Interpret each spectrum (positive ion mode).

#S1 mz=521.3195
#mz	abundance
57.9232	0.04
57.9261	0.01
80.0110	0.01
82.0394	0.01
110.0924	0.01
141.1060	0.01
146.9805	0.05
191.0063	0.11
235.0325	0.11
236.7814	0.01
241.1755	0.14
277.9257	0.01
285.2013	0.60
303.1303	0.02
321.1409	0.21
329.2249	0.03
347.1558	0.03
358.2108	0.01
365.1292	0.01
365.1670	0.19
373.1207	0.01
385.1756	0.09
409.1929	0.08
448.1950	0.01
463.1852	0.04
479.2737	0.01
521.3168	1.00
Tentatively bis[2-[2-(2-ethylhexoxy)ethoxy]ethyl] hydrogen phosphate, CCCCC(CC)COCCOCCOP(=O)(O)OCCOCCOCC(CC)CCCC or a related isomer (C24H51O8P, [M+Na]+). Class: Organic phosphoric acids and derivatives. Retention time: 725 s.
Peak assignments: m/z 146.9805 C2H5NaO4P+; m/z 191.0063 C4H9NaO5P+; m/z 235.0325 C6H13NaO6P+; m/z 241.1755 C12H26NaO3+; m/z 285.2013 C14H30NaO4+; m/z 321.1409 C12H27NaO6P+; m/z 365.1670 C14H31NaO7P+; m/z 409.1929 C16H35NaO8P+; m/z 521.3168 precursor

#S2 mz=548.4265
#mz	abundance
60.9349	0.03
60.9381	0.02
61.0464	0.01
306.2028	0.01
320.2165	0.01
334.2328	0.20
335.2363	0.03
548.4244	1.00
Likely formula C31H59NO5 ([M+Na]+, ion C31H59NNaO5+). Retention time: 738 s.
Peak assignments: m/z 306.2028 C16H29NNaO3+; m/z 334.2328 C18H33NNaO3+; m/z 548.4244 precursor
Structure candidates for C31H59NO5 [M+Na]+, most likely first: 2-(8-tridecanoyloxyhexadecanoylamino)acetic acid, CCCCCCCCCCCCC(=O)OC(CCCCCCCC)CCCCCCC(=O)NCC(=O)O (0.08); 2-(8-tetradecanoyloxypentadecanoylamino)acetic acid, CCCCCCCCCCCCCC(=O)OC(CCCCCCC)CCCCCCC(=O)NCC(=O)O (0.04); CCCCCCCCCCCCCC(CC(=O)NCC(=O)O)OC(=O)CCCCCCCCCCCC (in silico) (0.04); something else (0.84)

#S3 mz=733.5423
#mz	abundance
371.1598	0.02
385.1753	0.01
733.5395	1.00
Ion formula C38H78NaO11+; adduct and structure open. This ion alone may not settle the call. Retention time: 695 s.

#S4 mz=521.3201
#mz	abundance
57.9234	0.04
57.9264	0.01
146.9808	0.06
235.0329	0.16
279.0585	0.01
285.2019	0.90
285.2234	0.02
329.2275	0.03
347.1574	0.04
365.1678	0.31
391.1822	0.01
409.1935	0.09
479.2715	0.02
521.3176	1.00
Tentatively bis[2-[2-(2-ethylhexoxy)ethoxy]ethyl] hydrogen phosphate, CCCCC(CC)COCCOCCOP(=O)(O)OCCOCCOCC(CC)CCCC or a related isomer (C24H51O8P, [M+Na]+). Retention time: 689 s.
Peak assignments: m/z 146.9808 C2H5NaO4P+; m/z 235.0329 C6H13NaO6P+; m/z 285.2019 C14H30NaO4+; m/z 347.1574 C14H29NaO6P+; m/z 365.1678 C14H31NaO7P+; m/z 409.1935 C16H35NaO8P+; m/z 521.3176 precursor

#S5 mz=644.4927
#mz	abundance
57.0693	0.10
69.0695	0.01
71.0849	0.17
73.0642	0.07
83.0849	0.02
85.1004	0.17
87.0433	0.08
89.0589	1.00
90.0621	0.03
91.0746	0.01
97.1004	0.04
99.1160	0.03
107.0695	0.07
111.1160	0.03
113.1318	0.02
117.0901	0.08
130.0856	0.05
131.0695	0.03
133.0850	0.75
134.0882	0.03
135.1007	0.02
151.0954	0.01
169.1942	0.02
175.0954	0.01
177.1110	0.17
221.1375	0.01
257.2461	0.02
Tentatively CCCCCCCCCCCCOCCOCCOCCOCCOCCOCCOCCOCCOCCOCCO or a related isomer (C32H66O11, [M+NH4]+). Retention time: 669 s.
Peak assignments: m/z 57.0693 C4H9+; m/z 71.0849 C5H11+; m/z 73.0642 C4H9O+; m/z 85.1004 C6H13+; m/z 87.0433 C4H7O2+; m/z 89.0589 C4H9O2+; m/z 97.1004 C7H13+; m/z 107.0695 C4H11O3+; m/z 117.0901 C6H13O2+; m/z 133.0850 C6H13O3+; m/z 177.1110 C8H17O4+
Structure candidates for C32H66O11 [M+NH4]+, most likely first: CCCCCCCCCCCCOCCOCCOCCOCCOCCOCCOCCOCCOCCOCCO (0.54); something else (0.46)

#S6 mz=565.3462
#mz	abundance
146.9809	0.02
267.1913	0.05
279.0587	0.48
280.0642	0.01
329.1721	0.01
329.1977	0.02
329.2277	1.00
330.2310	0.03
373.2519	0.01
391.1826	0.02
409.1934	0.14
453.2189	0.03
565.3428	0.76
Ion formula probably C26H55NaO9P+. This scan alone may not settle the call. Retention time: 681 s.
Peak assignments: m/z 267.1913 C14H28NaO3+; m/z 279.0587 C8H17NaO7P+; m/z 329.2277 C16H34NaO5+; m/z 409.1934 C16H35NaO8P+; m/z 565.3428 precursor

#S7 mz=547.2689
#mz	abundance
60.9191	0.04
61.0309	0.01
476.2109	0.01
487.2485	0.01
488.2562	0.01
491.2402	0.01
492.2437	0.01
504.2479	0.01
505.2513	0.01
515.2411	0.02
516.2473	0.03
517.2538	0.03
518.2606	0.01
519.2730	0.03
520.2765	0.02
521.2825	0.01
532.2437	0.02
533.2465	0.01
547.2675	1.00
Ion formula probably C34H35N4O3+. Retention time: 677 s.

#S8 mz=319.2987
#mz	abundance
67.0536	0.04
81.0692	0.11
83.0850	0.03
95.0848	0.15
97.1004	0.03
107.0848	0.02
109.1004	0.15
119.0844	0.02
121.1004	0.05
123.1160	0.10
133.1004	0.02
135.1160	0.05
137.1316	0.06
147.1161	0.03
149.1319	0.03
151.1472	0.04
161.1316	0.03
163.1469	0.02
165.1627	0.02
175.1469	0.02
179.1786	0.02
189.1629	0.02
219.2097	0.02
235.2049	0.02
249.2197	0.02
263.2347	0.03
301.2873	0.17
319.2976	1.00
Likely formula C22H40O2 ([M+H-H2O]+, ion C22H39O+). Class: Fatty Acyls. Retention time: 687 s.
Peak assignments: m/z 67.0536 C5H7+; m/z 81.0692 C6H9+; m/z 83.0850 C6H11+; m/z 95.0848 C7H11+; m/z 97.1004 C7H13+; m/z 107.0848 C8H11+; m/z 109.1004 C8H13+; m/z 119.0844 C9H11+; m/z 121.1004 C9H13+; m/z 123.1160 C9H15+; m/z 133.1004 C10H13+; m/z 135.1160 C10H15+; m/z 137.1316 C10H17+; m/z 147.1161 C11H15+; m/z 149.1319 C11H17+; m/z 151.1472 C11H19+; m/z 161.1316 C12H17+; m/z 163.1469 C12H19+; m/z 165.1627 C12H21+; m/z 175.1469 C13H19+; m/z 179.1786 C13H23+; m/z 189.1629 C14H21+; m/z 219.2097 C16H27+; m/z 235.2049 C16H27O+ loss of C6H12; m/z 249.2197 C17H29O+ loss of C5H10; m/z 263.2347 C18H31O+ loss of C4H8; m/z 301.2873 C22H37+ loss of H2O; m/z 319.2976 precursor

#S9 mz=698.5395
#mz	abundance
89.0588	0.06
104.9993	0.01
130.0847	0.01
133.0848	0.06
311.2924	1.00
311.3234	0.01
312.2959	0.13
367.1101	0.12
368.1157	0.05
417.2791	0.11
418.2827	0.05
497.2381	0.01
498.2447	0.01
[M+NH4]+ of C36H72O11; probably CCCCCCCCCCCCCCCCCC(=O)OCCOCCOCCOCCOCCOCCOCCOCCOCCO or a near isomer. Retention time: 671 s.
Peak assignments: m/z 89.0588 C4H9O2+; m/z 133.0848 C6H13O3+; m/z 311.2924 C20H39O2+
Structure candidates for C36H72O11 [M+NH4]+, most likely first: CCCCCCCCCCCCCCCCCC(=O)OCCOCCOCCOCCOCCOCCOCCOCCOCCO (0.72); something else (0.28)

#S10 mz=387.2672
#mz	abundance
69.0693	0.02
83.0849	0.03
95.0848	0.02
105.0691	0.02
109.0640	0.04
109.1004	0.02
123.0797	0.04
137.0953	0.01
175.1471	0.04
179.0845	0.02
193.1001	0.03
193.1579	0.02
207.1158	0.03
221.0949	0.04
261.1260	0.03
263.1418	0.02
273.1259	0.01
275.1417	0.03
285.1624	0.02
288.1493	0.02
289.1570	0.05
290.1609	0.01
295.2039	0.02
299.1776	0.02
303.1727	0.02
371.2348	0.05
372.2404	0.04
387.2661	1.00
Low-mass fragments fit 137.0953 C9H13O+, 123.0797 C8H11O+, 109.1004 C8H13+, 109.0640 C7H9O+, 105.0691 C8H9+, 95.0848 C7H11+, 83.0849 C6H11+, 69.0693 C5H9+. Retention time: 677 s.

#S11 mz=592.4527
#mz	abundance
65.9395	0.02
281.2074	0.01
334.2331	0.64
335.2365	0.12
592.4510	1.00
Likely formula C33H63NO6 ([M+Na]+, ion C33H63NNaO6+). Class: Carboxylic acids and derivatives. Retention time: 720 s.
Peak assignments: m/z 334.2331 C18H33NNaO3+; m/z 592.4510 precursor
Structure candidates for C33H63NO6 [M+Na]+, most likely first: CC(C)CCCCCCCCCCC(CC(=O)NCC(=O)O)OC(=O)CC(O)CCCCCCCCCC(C)C (in silico) (0.12); COC(=O)CNC(=O)CC(CCCCCCCCCC(C)C)OC(=O)CC(O)CCCCCCCCCC(C)C (in silico) (0.05); something else (0.83)

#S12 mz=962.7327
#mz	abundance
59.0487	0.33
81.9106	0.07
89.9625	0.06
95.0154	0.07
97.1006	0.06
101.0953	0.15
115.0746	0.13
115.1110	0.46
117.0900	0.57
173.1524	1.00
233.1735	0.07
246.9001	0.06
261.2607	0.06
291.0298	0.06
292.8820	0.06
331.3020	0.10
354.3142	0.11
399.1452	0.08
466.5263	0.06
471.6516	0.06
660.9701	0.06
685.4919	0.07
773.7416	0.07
Low-mass fragments fit 173.1524 C10H21O2+, 117.0900 C6H13O2+, 115.1110 C7H15O+, 115.0746 C6H11O2+, 101.0953 C6H13O+, 97.1006 C7H13+, 59.0487 C3H7O+. Retention time: 671 s.

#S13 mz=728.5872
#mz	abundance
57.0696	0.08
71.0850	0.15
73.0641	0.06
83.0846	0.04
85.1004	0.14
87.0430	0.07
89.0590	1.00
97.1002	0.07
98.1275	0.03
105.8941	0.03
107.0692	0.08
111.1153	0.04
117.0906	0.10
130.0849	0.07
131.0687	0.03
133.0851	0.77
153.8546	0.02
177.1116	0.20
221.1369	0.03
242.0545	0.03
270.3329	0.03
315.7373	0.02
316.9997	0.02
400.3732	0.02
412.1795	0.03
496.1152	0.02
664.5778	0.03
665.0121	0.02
Tentatively CCCCCCCCCCCCCCCCCCOCCOCCOCCOCCOCCOCCOCCOCCOCCOCCO or a related isomer (C38H78O11, [M+NH4]+). Retention time: 696 s.
Peak assignments: m/z 57.0696 C4H9+; m/z 71.0850 C5H11+; m/z 73.0641 C4H9O+; m/z 83.0846 C6H11+; m/z 85.1004 C6H13+; m/z 87.0430 C4H7O2+; m/z 97.1002 C7H13+; m/z 107.0692 C4H11O3+; m/z 111.1153 C8H15+; m/z 117.0906 C6H13O2+
Structure candidates for C38H78O11 [M+NH4]+, most likely first: CCCCCCCCCCCCCCCCCCOCCOCCOCCOCCOCCOCCOCCOCCOCCOCCO (0.67); something else (0.33)

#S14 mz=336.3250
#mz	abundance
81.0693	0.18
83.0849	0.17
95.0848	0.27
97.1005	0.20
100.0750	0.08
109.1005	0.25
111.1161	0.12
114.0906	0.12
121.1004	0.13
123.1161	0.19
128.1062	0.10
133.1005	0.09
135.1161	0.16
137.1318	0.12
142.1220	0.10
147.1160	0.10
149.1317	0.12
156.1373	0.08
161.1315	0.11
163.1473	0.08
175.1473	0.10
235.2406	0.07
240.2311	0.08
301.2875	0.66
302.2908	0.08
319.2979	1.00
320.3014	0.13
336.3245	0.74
A weak lead: FA 22:2 amide, C22H41NO, [M+H]+. Retention time: 676 s.
Peak assignments: m/z 81.0693 C6H9+; m/z 83.0849 C6H11+; m/z 95.0848 C7H11+; m/z 97.1005 C7H13+; m/z 100.0750 C5H10NO+; m/z 109.1005 C8H13+; m/z 111.1161 C8H15+; m/z 114.0906 C6H12NO+; m/z 121.1004 C9H13+; m/z 123.1161 C9H15+; m/z 128.1062 C7H14NO+; m/z 133.1005 C10H13+; m/z 135.1161 C10H15+; m/z 137.1318 C10H17+; m/z 142.1220 C8H16NO+; m/z 147.1160 C11H15+; m/z 149.1317 C11H17+; m/z 156.1373 C9H18NO+; m/z 161.1315 C12H17+; m/z 163.1473 C12H19+; m/z 175.1473 C13H19+; m/z 235.2406 C17H31+; m/z 240.2311 C15H30NO+ loss of C7H12; m/z 301.2875 C22H37+ loss of H2O + NH3; m/z 319.2979 C22H39O+ loss of NH3; m/z 336.3245 precursor

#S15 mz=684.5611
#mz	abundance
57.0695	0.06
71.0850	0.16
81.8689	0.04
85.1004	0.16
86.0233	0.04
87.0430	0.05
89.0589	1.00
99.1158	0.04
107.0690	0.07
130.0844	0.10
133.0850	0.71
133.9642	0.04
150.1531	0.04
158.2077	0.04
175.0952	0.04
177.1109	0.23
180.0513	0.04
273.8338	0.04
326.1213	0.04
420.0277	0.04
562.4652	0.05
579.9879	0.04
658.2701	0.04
Tentatively CCCCCCCCCCCCCCCCCCOCCOCCOCCOCCOCCOCCOCCOCCOCCO or a related isomer (C36H74O10, [M+NH4]+). Retention time: 696 s.
Peak assignments: m/z 57.0695 C4H9+; m/z 71.0850 C5H11+; m/z 85.1004 C6H13+; m/z 87.0430 C4H7O2+; m/z 99.1158 C7H15+; m/z 107.0690 C4H11O3+; m/z 175.0952 C8H15O4+
Structure candidates for C36H74O10 [M+NH4]+, most likely first: CCCCCCCCCCCCCCCCCCOCCOCCOCCOCCOCCOCCOCCOCCOCCO (0.52); something else (0.48)

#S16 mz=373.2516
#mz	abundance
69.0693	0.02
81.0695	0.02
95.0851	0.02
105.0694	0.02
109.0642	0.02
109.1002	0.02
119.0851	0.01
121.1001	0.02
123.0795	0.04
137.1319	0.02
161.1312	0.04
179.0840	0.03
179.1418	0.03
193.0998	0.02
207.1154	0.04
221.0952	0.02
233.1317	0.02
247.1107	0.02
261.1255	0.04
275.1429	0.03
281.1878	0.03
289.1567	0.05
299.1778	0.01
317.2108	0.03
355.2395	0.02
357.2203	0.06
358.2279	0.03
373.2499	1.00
Mass differences fit H2O to 355.2395. Low-mass fragments fit 161.1312 C12H17+, 137.1319 C10H17+, 123.0795 C8H11O+, 121.1001 C9H13+, 119.0851 C9H11+, 109.1002 C8H13+, 109.0642 C7H9O+, 105.0694 C8H9+, 95.0851 C7H11+, 81.0695 C6H9+, 69.0693 C5H9+. Retention time: 670 s.

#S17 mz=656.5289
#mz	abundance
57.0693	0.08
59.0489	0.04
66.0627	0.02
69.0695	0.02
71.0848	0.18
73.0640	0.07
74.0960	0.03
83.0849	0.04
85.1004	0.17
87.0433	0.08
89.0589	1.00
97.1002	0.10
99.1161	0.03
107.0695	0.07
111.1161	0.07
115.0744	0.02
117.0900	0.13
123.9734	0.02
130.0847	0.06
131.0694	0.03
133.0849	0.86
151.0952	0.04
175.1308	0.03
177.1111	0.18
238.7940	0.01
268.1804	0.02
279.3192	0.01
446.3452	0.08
Tentatively CCCCCCCCCCCCCCCCOCCOCCOCCOCCOCCOCCOCCOCCOCCO or a related isomer (C34H70O10, [M+NH4]+). Retention time: 666 s.
Peak assignments: m/z 57.0693 C4H9+; m/z 71.0848 C5H11+; m/z 73.0640 C4H9O+; m/z 85.1004 C6H13+; m/z 87.0433 C4H7O2+; m/z 97.1002 C7H13+; m/z 107.0695 C4H11O3+; m/z 111.1161 C8H15+; m/z 117.0900 C6H13O2+
Structure candidates for C34H70O10 [M+NH4]+, most likely first: CCCCCCCCCCCCCCCCOCCOCCOCCOCCOCCOCCOCCOCCOCCO (0.69); something else (0.31)

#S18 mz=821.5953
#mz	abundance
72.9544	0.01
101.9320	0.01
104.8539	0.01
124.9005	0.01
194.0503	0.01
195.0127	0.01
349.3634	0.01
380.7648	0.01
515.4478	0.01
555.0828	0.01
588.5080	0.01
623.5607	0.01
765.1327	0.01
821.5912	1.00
Ion formula probably C42H86NaO13+. This ion alone may not settle the call. Retention time: 693 s.

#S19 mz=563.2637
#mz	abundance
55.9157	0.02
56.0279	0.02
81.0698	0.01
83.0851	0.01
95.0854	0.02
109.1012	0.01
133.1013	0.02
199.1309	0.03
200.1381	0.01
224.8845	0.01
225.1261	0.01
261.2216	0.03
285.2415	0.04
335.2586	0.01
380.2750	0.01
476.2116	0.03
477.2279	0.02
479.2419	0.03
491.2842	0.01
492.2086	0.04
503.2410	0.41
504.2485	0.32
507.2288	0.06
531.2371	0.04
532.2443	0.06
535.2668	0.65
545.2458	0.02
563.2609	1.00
Mass differences fit CO to 535.2668, C2H4O2 to 503.2410. Retention time: 678 s.

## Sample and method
Source given for the study: environmental samples
Instrument: LTQ Orbitrap Elite
Material: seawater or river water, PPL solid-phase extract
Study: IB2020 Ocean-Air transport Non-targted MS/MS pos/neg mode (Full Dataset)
